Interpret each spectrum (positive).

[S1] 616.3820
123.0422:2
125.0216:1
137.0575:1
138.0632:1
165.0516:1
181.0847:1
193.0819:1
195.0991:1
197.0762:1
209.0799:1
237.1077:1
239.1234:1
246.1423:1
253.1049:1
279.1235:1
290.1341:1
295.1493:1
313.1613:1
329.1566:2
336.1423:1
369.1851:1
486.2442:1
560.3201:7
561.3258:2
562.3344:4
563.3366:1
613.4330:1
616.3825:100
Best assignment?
Mass differences fit C4H8 to 560.3201. Elutes at 383 s.

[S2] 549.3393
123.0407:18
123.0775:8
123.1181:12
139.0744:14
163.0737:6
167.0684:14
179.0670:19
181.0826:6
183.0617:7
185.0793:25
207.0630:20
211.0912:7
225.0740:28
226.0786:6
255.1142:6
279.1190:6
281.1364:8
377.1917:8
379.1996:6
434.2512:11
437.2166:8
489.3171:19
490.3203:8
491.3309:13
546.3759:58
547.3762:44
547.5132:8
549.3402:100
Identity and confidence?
Mass differences fit C2H4O2 to 489.3171. Elutes at 393 s.

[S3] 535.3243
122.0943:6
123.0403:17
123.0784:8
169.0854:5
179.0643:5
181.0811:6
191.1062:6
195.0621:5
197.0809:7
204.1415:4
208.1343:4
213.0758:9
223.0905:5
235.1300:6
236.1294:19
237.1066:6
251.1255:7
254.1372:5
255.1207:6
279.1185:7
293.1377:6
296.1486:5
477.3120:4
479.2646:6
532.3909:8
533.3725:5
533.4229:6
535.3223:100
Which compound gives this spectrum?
Tentative composition C28H48NaO8+. This ion alone may not settle the call. Elutes at 385 s.

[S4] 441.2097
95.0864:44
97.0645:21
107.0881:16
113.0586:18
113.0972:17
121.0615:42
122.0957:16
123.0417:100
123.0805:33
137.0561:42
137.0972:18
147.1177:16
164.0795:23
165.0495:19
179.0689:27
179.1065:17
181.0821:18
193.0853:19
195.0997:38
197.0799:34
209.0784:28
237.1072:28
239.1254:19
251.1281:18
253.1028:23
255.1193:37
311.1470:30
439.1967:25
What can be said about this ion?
Likely formula C20H34O9 ([M+Na]+, ion C20H34NaO9+). Elutes at 390 s.
Assigned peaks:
255.1193 C11H20NaO5+
253.1028 C11H18NaO5+
251.1281 C14H19O4+
239.1254 C11H20NaO4+
209.0784 C9H14NaO4+
197.0799 C10H13O4+
195.0997 C9H16NaO3+
193.0853 C11H13O3+
181.0821 C8H14NaO3+
179.1065 C11H15O2+
179.0689 C10H11O3+
123.0805 C8H11O+
121.0615 C6H10NaO+
113.0586 C6H9O2+
97.0645 C6H9O+

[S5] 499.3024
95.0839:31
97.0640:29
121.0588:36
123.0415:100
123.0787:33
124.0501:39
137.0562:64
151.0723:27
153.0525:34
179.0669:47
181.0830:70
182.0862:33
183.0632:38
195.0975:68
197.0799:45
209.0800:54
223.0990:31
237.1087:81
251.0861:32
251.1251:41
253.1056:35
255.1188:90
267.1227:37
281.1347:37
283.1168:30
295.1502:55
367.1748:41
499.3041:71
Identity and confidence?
Tentative composition C28H44NaO6+. A better scan would help confirm this. Elutes at 384 s.
Assigned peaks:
499.3041 C28H44NaO6+ precursor
295.1502 C14H24NaO5+
283.1168 C14H19O6+
281.1347 C13H22NaO5+
267.1227 C14H19O5+
255.1188 C11H20NaO5+
253.1056 C13H17O5+
251.1251 C12H20NaO4+
237.1087 C11H18NaO4+
209.0800 C11H13O4+
197.0799 C10H13O4+
183.0632 C7H12NaO4+
181.0830 C8H14NaO3+
179.0669 C8H12NaO3+
153.0525 C6H10NaO3+
151.0723 C7H12NaO2+
123.0787 C6H12NaO+
97.0640 C6H9O+

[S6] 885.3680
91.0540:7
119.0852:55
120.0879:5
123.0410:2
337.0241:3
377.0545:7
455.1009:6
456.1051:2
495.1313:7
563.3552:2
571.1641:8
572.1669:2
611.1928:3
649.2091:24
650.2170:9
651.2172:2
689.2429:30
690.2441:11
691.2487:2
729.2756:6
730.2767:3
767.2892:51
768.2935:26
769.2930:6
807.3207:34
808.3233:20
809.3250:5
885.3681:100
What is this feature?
Tentatively CC(C)(c1ccccc1)c1ccc(OP2(=O)OCC3(CO2)COP(=O)(Oc2ccc(C(C)(C)c4ccccc4)cc2C(C)(C)c2ccccc2)OC3)c(C(C)(C)c2ccccc2)c1 (C53H58O8P2, [M+H]+). Elutes at 399 s.
Ranked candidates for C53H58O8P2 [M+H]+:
0.55 CC(C)(c1ccccc1)c1ccc(OP2(=O)OCC3(CO2)COP(=O)(Oc2ccc(C(C)(C)c4ccccc4)cc2C(C)(C)c2ccccc2)OC3)c(C(C)(C)c2ccccc2)c1
0.45 other
Assigned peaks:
885.3681 C53H59O8P2+ precursor
808.3233 C47H54O8P2+•
807.3207 C47H53O8P2+
729.2756 C41H47O8P2+
651.2172 C42H37O3P2+
611.1928 C32H37O8P2+
495.1313 C23H29O8P2+
119.0852 C9H11+
91.0540 C7H7+

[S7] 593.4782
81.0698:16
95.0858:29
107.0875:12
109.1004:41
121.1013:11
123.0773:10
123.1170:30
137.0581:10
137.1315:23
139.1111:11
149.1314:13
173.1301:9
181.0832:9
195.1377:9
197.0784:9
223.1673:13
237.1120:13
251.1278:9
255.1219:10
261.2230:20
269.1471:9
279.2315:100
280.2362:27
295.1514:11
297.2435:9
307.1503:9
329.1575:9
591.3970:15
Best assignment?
Tentative composition C36H65O6+. Elutes at 392 s.
Assigned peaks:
279.2315 C18H31O2+
255.1219 C13H19O5+
251.1278 C14H19O4+
237.1120 C13H17O4+
195.1377 C12H19O2+
149.1314 C11H17+
139.1111 C9H15O+
137.1315 C10H17+
123.1170 C9H15+
121.1013 C9H13+
109.1004 C8H13+
95.0858 C7H11+
81.0698 C6H9+

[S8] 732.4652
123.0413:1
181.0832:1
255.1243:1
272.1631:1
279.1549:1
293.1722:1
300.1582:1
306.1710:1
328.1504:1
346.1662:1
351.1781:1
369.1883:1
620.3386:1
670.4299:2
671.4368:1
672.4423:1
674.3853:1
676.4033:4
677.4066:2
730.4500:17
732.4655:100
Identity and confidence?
Mass differences fit C4H8 to 676.4033. Tentative formulas, best first: C39H67NNaO10+ (score 0.14, explains 95%). Elutes at 397 s.

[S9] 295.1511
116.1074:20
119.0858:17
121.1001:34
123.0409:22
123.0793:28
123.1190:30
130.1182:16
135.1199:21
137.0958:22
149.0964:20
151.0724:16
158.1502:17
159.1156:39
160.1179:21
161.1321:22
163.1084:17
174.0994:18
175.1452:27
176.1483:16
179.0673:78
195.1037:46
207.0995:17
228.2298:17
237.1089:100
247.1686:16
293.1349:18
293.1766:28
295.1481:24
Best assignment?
Mass differences fit C5H8O4 to 163.1084. Fragments with one fitting formula: 159.1156 C12H15+, 137.0958 C9H13O+, 121.1001 C9H13+, 119.0858 C9H11+, 116.1074 C6H14NO+. Elutes at 390 s.

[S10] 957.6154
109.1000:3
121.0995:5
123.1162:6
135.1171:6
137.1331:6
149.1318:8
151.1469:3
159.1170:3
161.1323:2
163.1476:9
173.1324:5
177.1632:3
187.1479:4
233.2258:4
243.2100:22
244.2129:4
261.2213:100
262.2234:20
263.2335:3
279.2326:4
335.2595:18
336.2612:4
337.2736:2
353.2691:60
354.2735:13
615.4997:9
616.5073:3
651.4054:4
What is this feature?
Fragments with one fitting formula: 173.1324 C13H17+, 163.1476 C12H19+, 149.1318 C11H17+, 137.1331 C10H17+, 135.1171 C10H15+, 123.1162 C9H15+. Elutes at 401 s.

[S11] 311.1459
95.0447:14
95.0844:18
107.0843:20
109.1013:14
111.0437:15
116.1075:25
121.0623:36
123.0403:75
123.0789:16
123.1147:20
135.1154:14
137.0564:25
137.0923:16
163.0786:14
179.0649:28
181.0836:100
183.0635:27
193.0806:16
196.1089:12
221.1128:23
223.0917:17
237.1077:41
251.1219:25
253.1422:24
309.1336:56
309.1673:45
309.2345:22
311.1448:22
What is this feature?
Tentative composition C14H24NaO6+. A better scan would help confirm this. Elutes at 414 s.

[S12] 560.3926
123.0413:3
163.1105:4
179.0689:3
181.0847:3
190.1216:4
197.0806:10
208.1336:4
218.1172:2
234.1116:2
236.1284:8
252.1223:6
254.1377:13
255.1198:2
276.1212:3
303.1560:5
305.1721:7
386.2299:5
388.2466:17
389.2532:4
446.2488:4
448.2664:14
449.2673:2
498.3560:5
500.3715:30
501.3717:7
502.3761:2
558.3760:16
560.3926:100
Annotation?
Likely formula C31H55NO6 ([M+Na]+, ion C31H55NNaO6+). Elutes at 402 s.
Assigned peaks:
560.3926 C31H55NNaO6+ precursor
448.2664 C23H39NNaO6+
446.2488 C23H37NNaO6+
389.2532 C21H36NNaO4+•
388.2466 C21H35NNaO4+
386.2299 C21H33NNaO4+
305.1721 C16H26NaO4+
303.1560 C16H24NaO4+
255.1198 C11H20NaO5+
254.1377 C13H20NO4+
252.1223 C13H18NO4+
236.1284 C13H18NO3+
234.1116 C13H16NO3+
218.1172 C13H16NO2+
208.1336 C12H18NO2+
197.0806 C10H13O4+
190.1216 C12H16NO+
181.0847 C10H13O3+
179.0689 C10H11O3+
163.1105 C11H15O+

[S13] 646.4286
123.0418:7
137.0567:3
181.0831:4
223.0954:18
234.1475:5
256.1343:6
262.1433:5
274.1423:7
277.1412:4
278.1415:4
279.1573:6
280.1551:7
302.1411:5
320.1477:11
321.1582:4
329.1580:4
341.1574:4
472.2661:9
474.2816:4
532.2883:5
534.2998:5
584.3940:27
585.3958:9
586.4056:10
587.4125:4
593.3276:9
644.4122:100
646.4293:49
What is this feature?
Tentative formulas, best first: C35H61NNaO8+ (score 0.12, explains 88%). Elutes at 399 s.

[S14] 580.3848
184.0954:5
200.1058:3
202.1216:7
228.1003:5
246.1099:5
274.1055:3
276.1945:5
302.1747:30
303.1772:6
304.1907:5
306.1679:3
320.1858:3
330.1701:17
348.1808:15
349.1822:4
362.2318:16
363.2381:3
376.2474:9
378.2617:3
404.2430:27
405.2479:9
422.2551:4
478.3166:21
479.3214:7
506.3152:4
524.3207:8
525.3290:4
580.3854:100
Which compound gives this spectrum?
Mass differences fit C4H8 to 524.3207. Elutes at 392 s.

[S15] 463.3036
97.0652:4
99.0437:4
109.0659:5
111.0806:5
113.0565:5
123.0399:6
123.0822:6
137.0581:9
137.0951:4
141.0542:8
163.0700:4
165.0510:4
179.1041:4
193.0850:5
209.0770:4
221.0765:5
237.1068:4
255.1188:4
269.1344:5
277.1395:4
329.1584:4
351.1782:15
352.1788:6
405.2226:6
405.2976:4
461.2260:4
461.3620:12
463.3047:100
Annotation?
Tentative composition C25H44NaO6+. This spectrum alone may not be enough to confirm it. Elutes at 395 s.
Ranked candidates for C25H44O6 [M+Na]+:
0.18 CCCCCCC(C)(C)c1ccc(OCCOCCOCCOCCOCCO)cc1
0.82 other
Assigned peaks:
463.3047 C25H44NaO6+ precursor
405.2226 C21H34NaO6+
351.1782 C17H28NaO6+
277.1395 C14H22NaO4+
269.1344 C12H22NaO5+
255.1188 C11H20NaO5+
209.0770 C9H14NaO4+
193.0850 C11H13O3+
179.1041 C9H16NaO2+
165.0510 C7H10NaO3+
141.0542 C7H9O3+
137.0951 C9H13O+
113.0565 C4H10NaO2+
111.0806 C7H11O+
99.0437 C5H7O2+
97.0652 C6H9O+

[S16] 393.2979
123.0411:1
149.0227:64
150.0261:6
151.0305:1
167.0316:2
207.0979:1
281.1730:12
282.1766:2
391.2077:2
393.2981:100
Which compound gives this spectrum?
Likely formula C22H42O4 ([M+Na]+, ion C22H42NaO4+). Elutes at 406 s.

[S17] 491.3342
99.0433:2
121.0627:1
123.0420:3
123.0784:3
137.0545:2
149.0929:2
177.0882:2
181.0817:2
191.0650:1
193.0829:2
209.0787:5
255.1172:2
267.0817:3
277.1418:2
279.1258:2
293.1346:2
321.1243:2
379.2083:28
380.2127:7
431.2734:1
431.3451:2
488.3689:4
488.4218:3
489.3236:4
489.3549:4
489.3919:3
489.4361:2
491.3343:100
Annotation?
Tentative composition C27H48NaO6+. Elutes at 413 s.
Assigned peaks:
491.3343 C27H48NaO6+ precursor
431.2734 C24H40NaO5+
379.2083 C19H32NaO6+
293.1346 C14H22NaO5+
277.1418 C14H22NaO4+
209.0787 C9H14NaO4+
193.0829 C9H14NaO3+
177.0882 C9H14NaO2+
149.0929 C8H14NaO+
123.0784 C6H12NaO+
121.0627 C6H10NaO+
99.0433 C5H7O2+

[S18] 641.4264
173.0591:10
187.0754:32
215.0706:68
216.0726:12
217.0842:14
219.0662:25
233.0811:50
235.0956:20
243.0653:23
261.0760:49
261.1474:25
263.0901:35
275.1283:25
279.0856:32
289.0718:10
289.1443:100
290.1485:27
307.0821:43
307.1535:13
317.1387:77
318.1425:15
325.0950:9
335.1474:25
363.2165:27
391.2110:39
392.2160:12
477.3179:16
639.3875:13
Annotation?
Tentative composition C35H61O10+. This ion alone may not settle the call. Elutes at 406 s.
Assigned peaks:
477.3179 C28H45O6+
363.2165 C21H31O5+
335.1474 C18H23O6+
317.1387 C18H21O5+
307.1535 C17H23O5+
307.0821 C15H15O7+
289.1443 C17H21O4+
279.0856 C14H15O6+
275.1283 C16H19O4+
263.0901 C14H15O5+
261.1474 C16H21O3+
261.0760 C14H13O5+
243.0653 C14H11O4+
235.0956 C13H15O4+
233.0811 C13H13O4+
215.0706 C13H11O3+
187.0754 C12H11O2+
173.0591 C11H9O2+

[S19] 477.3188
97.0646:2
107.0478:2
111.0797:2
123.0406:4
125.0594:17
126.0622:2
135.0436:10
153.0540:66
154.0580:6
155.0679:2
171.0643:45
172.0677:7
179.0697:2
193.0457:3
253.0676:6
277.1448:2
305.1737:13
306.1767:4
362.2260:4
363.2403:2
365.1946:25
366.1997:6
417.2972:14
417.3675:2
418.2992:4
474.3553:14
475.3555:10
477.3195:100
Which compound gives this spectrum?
Likely formula C26H46O6 ([M+Na]+, ion C26H46NaO6+). Elutes at 404 s.
Ranked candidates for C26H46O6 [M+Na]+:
0.06 CCCCC(CC)COC(=O)C1CCC(OC(C)=O)CC1C(=O)OCC(CC)CCCC (in silico)
0.04 CCCCC(CC)COC(=O)C1CC(OC(C)=O)CC(C(=O)OCC(CC)CCCC)C1 (in silico)
0.90 other
Assigned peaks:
477.3195 C26H46NaO6+ precursor
417.2972 C24H42NaO4+
365.1946 C18H30NaO6+
253.0676 C10H14NaO6+
193.0457 C8H10NaO4+
171.0643 C8H11O4+
153.0540 C8H9O3+
135.0436 C8H7O2+
125.0594 C7H9O2+

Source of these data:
Sample origin: Tetracladium marchalianum
Mass spectrometer: impact HD
Preparation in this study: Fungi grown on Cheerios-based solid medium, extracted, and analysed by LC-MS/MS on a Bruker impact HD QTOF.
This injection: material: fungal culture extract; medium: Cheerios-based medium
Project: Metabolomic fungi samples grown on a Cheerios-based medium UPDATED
